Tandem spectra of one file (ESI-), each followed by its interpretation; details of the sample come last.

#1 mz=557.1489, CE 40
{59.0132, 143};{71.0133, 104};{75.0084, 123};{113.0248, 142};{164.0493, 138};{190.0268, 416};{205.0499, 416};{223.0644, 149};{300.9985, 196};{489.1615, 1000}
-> Ion formula probably C22H30NaO15-. Another ion of the same compound would help confirm this. Elutes at 318 s.

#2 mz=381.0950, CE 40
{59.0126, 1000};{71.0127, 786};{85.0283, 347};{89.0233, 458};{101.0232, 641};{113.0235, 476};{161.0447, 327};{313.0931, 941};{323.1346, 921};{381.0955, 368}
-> Unknown. The spectrum may be mixed. Elutes at 317 s.

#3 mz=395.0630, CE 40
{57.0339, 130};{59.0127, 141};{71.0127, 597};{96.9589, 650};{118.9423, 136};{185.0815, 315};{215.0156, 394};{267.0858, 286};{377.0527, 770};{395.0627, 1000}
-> Not annotated. The spectrum may be mixed. Elutes at 322 s.

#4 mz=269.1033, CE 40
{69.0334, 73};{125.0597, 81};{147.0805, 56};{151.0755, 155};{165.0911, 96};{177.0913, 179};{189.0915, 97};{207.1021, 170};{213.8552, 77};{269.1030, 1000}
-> Unknown. Elutes at 318 s.

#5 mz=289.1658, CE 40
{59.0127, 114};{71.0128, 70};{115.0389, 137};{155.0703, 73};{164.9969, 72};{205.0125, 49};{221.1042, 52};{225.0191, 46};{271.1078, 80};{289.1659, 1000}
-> Not annotated. The spectrum may be mixed. Elutes at 317 s.

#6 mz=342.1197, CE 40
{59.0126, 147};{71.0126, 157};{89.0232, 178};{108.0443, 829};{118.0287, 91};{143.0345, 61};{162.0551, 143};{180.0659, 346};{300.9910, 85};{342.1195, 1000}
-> Losses from the precursor: C6H10O5 to 180.0659, C6H12O6 to 162.0551. Elutes at 323 s.

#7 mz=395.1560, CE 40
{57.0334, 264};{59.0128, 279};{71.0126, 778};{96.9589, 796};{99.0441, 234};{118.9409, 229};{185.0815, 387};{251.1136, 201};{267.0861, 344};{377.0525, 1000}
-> Ion formula probably C16H27O11-. The spectrum may be mixed. Elutes at 321 s.

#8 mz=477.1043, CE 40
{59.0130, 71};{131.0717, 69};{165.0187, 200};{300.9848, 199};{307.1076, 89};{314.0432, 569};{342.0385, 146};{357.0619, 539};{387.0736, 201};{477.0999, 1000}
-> Composition C22H21O12-; not identified further. The spectrum may be mixed. Elutes at 321 s.

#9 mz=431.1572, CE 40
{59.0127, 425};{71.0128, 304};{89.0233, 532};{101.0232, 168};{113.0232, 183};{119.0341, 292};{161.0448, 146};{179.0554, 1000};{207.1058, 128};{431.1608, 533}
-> No annotation. The spectrum may be mixed. Elutes at 323 s.

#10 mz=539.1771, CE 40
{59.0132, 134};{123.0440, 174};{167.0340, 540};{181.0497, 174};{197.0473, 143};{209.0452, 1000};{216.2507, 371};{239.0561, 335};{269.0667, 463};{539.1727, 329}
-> Likely formula C25H32O13 ([M-H]-, ion C25H31O13-). Elutes at 323 s.

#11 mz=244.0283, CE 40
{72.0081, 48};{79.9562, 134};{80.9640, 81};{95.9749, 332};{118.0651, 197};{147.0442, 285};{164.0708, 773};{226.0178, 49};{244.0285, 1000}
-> Losses from the precursor: SO3 to 164.0708. Tentative formulas, best first: C9H10NO5S- 0.93. The first would be C9H11NO5S as [M-H]-. Under C9H10NO5S-: main product ions: 164.0708 C9H10NO2-, 147.0442 C9H7O2-, 118.0651 C8H8N-, 80.9640 HO3S-, 72.0081 C2H2NO2-. Elutes at 319 s.

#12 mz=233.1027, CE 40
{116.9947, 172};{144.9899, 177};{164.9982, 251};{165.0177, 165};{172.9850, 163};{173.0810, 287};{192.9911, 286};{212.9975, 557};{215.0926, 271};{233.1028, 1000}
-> Ion formula probably C10H17O6-. This scan alone may not settle the call. The spectrum may be mixed. Elutes at 319 s.

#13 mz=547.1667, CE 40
{59.0126, 188} (C2H3O2-);{113.0234, 269} (C5H5O3-);{149.0234, 432} (C8H5O3-);{164.0470, 412} (C9H8O3-•);{190.0266, 541} (C10H6O4-•);{205.0502, 632};{223.0611, 866};{265.0725, 235};{300.9826, 193};{547.1652, 1000} (C23H31O15- (precursor))
-> Composition C23H31O15-; not identified further. Class: Cinnamic acids and derivatives. Estimated probability 1.00. Elutes at 319 s.

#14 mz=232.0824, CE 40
{88.0392, 217} (C3H6NO2-);{109.0158, 252} (C5H3NO2-•);{116.0706, 1000} (C5H10NO2-);{126.0913, 173} (C7H12NO-);{128.0704, 149} (C6H10NO2-);{152.0707, 107} (C8H10NO2- loss of CH4O4);{196.0609, 468} (C9H10NO4- loss of 2 H2O);{214.0717, 281};{214.8263, 96};{232.0818, 141} (C9H14NO6- (precursor))
-> Likely CC(C)C(NC(=O)C(O)CC(=O)O)C(=O)O (C9H15NO6, [M-H]-). Class: Carboxylic acids and derivatives. Estimated probability 0.74. Elutes at 319 s.
Candidates for C9H15NO6 [M-H]-, with the chance of each: 74% CC(C)C(NC(=O)C(O)CC(=O)O)C(=O)O; 26% something else

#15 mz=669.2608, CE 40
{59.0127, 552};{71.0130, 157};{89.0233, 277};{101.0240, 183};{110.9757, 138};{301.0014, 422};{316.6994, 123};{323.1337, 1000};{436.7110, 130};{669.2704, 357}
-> No annotation. Elutes at 317 s.

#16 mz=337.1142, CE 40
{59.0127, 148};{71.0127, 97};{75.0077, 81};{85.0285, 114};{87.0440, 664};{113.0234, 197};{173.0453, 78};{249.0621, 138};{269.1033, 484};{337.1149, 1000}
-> Unassigned. The spectrum may be mixed. Elutes at 321 s.

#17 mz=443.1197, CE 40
{59.0126, 1000} (C2H3O2-);{71.0126, 519} (C3H3O2-);{85.0283, 296} (C4H5O2-);{89.0231, 424} (C3H5O3-);{101.0232, 422} (C4H5O3-);{113.0231, 357} (C5H5O3-);{267.0713, 462} (C9H15O9-);{297.0772, 308};{353.0671, 719};{383.0771, 457}
-> Composition C19H23O12-; not identified further. Class: Organooxygen compounds. This scan alone may not settle the call. Estimated probability 0.98. The spectrum may be mixed. Elutes at 317 s.

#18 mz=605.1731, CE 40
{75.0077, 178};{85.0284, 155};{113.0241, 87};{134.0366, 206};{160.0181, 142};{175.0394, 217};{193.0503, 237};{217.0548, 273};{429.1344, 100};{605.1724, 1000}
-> Unassigned. Elutes at 320 s.

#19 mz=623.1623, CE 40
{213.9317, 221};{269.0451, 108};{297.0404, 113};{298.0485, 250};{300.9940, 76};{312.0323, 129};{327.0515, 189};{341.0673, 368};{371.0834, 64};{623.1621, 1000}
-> Tentative formulas, best first: C20H37N2O16P2- 0.27. Elutes at 319 s.

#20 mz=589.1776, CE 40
{85.0284, 302} (C4H5O2-);{113.0234, 258} (C5H5O3-);{131.0340, 278} (C5H7O4-);{134.0362, 321} (C8H6O2-•);{160.0158, 365};{175.0393, 606} (C10H7O3-);{193.0502, 566} (C10H9O4-);{265.0719, 352};{325.0933, 1000};{457.1360, 300}
-> Likely formula C25H34O16 ([M-H]-, ion C25H33O16-). Class: Cinnamic acids and derivatives. Estimated probability 0.97. Elutes at 320 s.

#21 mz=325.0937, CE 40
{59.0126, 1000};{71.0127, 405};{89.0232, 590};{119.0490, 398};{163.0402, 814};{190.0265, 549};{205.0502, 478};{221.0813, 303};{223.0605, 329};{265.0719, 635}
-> Losses from the precursor: C6H10O5 to 163.0402. The spectrum may be mixed. Elutes at 318 s.

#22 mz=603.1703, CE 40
{164.0483, 110};{265.0752, 108};{298.1246, 120};{300.9993, 173};{329.1435, 249} (C12H25O10-);{347.0799, 113} (C10H19O13-);{380.0914, 115};{395.1116, 1000} (C22H19O7-);{413.1258, 86};{585.1688, 174}
-> Ion formula probably C27H32NaO14-. Another ion of the same compound would help confirm this. Estimated probability 0.60. Elutes at 323 s.

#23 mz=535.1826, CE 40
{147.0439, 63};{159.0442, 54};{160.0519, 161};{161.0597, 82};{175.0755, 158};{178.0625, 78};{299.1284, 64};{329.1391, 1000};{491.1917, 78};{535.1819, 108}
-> Likely formula C26H32O12 ([M-H]-, ion C26H31O12-). Elutes at 322 s.

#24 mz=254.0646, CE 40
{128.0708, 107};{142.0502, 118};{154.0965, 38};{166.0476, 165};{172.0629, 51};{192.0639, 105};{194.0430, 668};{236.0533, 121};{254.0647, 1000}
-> Losses from the precursor: H2O to 236.0533, C2H4O2 to 194.0430. Elutes at 320 s.

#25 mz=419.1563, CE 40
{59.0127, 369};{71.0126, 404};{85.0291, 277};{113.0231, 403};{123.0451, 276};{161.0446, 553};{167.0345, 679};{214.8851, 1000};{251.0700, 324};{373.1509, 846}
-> Composition C18H27O11-; not identified further. The spectrum may be mixed. Elutes at 317 s.

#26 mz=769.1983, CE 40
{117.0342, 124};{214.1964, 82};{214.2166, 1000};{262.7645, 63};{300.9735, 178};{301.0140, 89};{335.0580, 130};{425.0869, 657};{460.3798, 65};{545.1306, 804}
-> Ion formula probably C37H37O18-. Elutes at 322 s.

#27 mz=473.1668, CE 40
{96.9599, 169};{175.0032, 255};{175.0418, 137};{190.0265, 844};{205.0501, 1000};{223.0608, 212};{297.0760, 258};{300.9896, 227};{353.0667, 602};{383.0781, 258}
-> Unknown. Elutes at 323 s.

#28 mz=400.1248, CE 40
{59.0131, 85} (C2H3O2-);{71.0130, 52} (C3H3O2-);{78.0344, 55} (C5H4N-);{122.0237, 1000} (C6H4NO2-);{136.0395, 611} (C7H6NO2-);{164.0346, 119} (C8H6NO3-);{214.2275, 77};{214.2529, 289};{300.9753, 70};{400.1243, 805} (C17H22NO10- (precursor))
-> Ion formula probably C17H22NO10-. Estimated probability 0.61. Elutes at 317 s.

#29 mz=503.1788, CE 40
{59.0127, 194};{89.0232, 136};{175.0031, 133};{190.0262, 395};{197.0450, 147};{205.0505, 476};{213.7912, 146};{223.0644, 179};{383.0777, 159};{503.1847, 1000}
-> Unassigned. Elutes at 318 s.

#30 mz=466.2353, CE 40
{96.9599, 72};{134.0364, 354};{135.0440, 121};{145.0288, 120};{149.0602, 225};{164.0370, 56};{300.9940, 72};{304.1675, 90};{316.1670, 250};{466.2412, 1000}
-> No confident match or formula. Elutes at 322 s.

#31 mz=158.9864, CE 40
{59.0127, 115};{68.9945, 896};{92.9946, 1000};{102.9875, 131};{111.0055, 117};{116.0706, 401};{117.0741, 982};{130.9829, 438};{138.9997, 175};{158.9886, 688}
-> Not annotated. The spectrum may be mixed. Elutes at 317 s.

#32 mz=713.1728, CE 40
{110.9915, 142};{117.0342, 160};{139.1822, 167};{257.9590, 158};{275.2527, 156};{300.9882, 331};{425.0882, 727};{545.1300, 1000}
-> Tentative formulas, best first: C42H28F3N2O4S- 0.26. Elutes at 319 s.

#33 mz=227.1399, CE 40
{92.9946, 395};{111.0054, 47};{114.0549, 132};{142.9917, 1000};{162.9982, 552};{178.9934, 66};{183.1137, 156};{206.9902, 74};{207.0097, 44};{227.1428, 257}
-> Ion formula probably C11H19N2O3-. The call may need more than this one scan. Some main peaks are unassigned, so the spectrum may be mixed. The spectrum may be mixed. Elutes at 317 s.

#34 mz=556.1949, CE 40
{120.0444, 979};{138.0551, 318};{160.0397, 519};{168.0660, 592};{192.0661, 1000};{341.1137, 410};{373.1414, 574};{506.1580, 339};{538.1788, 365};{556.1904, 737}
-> Not annotated. Elutes at 322 s.

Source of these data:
Species: Triticum aestivum
Instrument: Thermo Q Exactive HF-X Orbitrap
Sample metadata: strain: Zhoumai 22; material: grain; method: negative polarity, C18; extract: 80% methanol; sample source: wheat grains; chromatography: Reversed phase; Thermo Hypersil GOLD C18 (100 x 2.1mm, 1.9um)
Data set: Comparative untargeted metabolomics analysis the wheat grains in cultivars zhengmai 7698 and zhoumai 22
